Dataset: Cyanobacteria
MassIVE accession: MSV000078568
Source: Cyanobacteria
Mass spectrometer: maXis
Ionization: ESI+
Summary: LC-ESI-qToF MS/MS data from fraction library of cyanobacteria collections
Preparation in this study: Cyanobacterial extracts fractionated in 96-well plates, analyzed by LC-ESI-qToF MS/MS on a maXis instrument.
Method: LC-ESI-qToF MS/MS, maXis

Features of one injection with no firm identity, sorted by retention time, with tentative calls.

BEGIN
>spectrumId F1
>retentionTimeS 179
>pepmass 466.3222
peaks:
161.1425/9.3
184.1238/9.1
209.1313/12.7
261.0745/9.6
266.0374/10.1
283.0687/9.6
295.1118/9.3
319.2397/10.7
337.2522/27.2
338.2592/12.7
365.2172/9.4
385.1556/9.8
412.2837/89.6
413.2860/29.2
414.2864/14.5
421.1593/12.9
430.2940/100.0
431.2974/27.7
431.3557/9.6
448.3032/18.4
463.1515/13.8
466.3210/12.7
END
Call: Best ion formula, uncertain: C26H44NO6+. A better scan would help confirm this. Estimated probability 0.90.

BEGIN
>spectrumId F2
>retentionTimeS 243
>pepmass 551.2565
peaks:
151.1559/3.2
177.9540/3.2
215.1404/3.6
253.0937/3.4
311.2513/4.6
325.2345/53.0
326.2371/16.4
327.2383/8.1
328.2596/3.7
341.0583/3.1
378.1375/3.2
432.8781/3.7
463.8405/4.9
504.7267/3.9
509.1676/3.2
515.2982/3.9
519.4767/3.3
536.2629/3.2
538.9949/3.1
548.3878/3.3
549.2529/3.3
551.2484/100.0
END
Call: A weak lead: SQMG 14:0, C23H44O11S, [M+Na]+. Another ion of the same compound would help confirm this. Estimated probability 0.60.

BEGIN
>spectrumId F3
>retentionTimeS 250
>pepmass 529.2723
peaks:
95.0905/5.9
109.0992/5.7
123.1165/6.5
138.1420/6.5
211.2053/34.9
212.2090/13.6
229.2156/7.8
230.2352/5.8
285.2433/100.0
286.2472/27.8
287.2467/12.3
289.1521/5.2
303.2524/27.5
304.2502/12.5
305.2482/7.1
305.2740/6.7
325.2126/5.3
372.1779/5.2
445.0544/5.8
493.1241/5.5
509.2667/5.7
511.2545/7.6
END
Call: A weak lead: SQMG 14:0, C23H44O11S, [M+H]+. A better scan would help confirm this. Estimated probability 0.57.

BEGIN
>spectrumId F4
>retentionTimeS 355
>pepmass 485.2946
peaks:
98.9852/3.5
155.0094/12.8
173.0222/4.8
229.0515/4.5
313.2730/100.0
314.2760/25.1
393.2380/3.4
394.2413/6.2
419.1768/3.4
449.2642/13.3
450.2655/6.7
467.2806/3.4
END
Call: Main product ions: 449.2642 C22H42O7P+, 313.2730 C19H37O3+, 155.0094 C3H8O5P+. Probably LPG 16:0, C22H45O9P, as [M+H]+. Estimated probability 0.73.

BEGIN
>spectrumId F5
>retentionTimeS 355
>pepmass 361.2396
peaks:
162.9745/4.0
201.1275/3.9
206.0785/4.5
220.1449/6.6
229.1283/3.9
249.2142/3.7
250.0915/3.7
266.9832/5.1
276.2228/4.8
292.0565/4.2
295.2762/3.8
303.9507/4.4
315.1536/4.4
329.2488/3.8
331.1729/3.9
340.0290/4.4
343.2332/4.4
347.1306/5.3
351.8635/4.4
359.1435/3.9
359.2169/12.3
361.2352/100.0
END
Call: Best ion formula, uncertain: C22H33O4+. A better scan would help confirm this.

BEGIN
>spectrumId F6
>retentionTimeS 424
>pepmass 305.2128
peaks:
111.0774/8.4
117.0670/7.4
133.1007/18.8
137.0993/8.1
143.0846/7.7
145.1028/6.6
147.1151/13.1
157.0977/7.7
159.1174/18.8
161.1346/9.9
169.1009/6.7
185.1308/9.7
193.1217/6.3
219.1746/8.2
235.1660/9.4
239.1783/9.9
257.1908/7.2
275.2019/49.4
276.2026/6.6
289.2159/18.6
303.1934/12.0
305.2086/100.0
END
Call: Mass differences fit CH2O to 275.2019. Fragments: 275.2019 C18H27O2+, 239.1783 C18H23+, 185.1308 C14H17+, 159.1174 C12H15+, 147.1151 C11H15+, 133.1007 C10H13+. Best ion formula, uncertain: C19H29O3+. Estimated probability 0.90.

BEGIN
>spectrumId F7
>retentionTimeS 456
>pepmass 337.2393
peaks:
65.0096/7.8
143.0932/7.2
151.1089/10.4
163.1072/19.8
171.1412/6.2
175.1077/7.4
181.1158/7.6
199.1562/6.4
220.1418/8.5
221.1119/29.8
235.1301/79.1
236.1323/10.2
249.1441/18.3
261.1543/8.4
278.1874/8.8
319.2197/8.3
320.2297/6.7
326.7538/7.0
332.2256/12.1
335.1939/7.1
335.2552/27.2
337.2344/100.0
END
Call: Best ion formula, uncertain: C20H33O4+. A better scan would help confirm this.

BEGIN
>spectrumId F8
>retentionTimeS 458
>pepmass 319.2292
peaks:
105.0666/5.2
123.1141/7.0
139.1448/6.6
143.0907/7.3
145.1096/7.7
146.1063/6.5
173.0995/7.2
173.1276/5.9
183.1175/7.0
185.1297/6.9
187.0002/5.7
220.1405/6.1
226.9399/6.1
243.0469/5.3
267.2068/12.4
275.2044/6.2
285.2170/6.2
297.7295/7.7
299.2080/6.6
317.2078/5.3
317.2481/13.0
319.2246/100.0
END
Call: Best ion formula, uncertain: C20H31O3+. A better scan would help confirm this.

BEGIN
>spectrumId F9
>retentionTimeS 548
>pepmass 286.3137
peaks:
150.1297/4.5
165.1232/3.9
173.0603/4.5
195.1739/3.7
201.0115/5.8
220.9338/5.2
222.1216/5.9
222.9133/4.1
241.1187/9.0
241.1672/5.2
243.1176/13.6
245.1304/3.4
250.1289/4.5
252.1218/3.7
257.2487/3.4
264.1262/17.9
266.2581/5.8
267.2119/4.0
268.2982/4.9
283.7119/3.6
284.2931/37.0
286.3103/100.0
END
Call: Composition C18H40NO+; not identified further. A better scan would help confirm this.

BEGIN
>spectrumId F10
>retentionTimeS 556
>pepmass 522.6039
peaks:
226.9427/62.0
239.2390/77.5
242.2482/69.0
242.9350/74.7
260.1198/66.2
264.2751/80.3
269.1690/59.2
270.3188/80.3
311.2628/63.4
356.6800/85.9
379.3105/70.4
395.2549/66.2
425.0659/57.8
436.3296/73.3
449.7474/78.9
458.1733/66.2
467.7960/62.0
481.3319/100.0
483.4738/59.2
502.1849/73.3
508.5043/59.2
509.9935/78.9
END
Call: Best ion formula, uncertain: C36H76N+. A better scan would help confirm this.

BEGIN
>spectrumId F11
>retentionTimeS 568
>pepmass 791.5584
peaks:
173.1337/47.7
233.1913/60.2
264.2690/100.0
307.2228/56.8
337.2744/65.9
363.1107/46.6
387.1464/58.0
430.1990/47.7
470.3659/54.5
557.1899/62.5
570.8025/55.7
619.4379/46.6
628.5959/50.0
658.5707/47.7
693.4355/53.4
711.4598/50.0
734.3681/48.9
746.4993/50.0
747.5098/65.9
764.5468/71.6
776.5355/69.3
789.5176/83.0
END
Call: Composition C44H81NaO8P+; not identified further. Another ion of the same compound would help confirm this.

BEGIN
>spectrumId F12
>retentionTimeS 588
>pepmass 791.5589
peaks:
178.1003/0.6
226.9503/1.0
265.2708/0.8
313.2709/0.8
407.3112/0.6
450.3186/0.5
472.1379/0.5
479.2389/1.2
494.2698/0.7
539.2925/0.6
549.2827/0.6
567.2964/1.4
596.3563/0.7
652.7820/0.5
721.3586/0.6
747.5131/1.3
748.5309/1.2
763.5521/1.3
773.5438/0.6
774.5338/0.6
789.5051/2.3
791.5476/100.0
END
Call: Mass differences fit H2O to 773.5438. Best ion formula, uncertain: C44H81NaO8P+. Another ion of the same compound would help confirm this.

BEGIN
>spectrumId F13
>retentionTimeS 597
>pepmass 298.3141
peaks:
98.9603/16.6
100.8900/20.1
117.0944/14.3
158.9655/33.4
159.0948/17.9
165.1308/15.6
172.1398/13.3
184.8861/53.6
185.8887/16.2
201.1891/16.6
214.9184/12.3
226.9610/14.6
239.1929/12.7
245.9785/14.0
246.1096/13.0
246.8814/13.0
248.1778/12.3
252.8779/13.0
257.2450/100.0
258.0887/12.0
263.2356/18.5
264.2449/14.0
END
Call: Best ion formula, uncertain: C19H40NO+. A better scan would help confirm this.

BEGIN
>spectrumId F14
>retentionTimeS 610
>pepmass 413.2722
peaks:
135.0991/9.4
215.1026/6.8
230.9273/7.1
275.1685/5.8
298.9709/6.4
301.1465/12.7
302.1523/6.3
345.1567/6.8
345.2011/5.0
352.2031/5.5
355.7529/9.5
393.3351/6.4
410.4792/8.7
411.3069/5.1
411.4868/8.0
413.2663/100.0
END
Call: Best ion formula, uncertain: C26H37O4+. May be an in-source fragment.

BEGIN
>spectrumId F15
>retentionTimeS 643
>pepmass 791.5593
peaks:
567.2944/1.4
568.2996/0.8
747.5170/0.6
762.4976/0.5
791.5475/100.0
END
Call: Best ion formula, uncertain: C44H81NaO8P+. Another ion of the same compound would help confirm this.

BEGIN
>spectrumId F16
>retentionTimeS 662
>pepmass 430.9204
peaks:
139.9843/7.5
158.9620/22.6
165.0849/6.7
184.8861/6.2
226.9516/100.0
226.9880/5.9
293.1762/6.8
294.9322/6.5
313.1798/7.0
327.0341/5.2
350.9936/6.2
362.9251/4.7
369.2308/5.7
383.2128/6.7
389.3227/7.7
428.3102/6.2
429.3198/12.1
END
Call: Likely inorganic or metal-containing ion. A better scan would help confirm this. Estimated probability 0.50.

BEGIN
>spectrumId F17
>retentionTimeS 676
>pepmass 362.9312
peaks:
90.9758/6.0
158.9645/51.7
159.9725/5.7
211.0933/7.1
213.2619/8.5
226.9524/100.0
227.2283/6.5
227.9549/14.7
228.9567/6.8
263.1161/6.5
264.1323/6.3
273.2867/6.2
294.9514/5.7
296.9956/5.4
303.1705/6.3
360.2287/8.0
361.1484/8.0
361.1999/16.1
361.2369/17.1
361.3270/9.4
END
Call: Likely inorganic or metal-containing ion. Estimated probability 0.80.

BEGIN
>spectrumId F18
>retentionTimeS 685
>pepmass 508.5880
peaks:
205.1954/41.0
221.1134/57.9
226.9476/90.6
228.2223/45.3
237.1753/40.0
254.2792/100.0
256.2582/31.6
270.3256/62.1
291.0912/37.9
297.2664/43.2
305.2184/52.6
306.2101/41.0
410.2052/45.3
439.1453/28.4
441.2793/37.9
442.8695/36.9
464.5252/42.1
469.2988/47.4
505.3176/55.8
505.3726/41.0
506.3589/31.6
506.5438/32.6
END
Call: Best ion formula, uncertain: C35H74N+. A better scan would help confirm this.
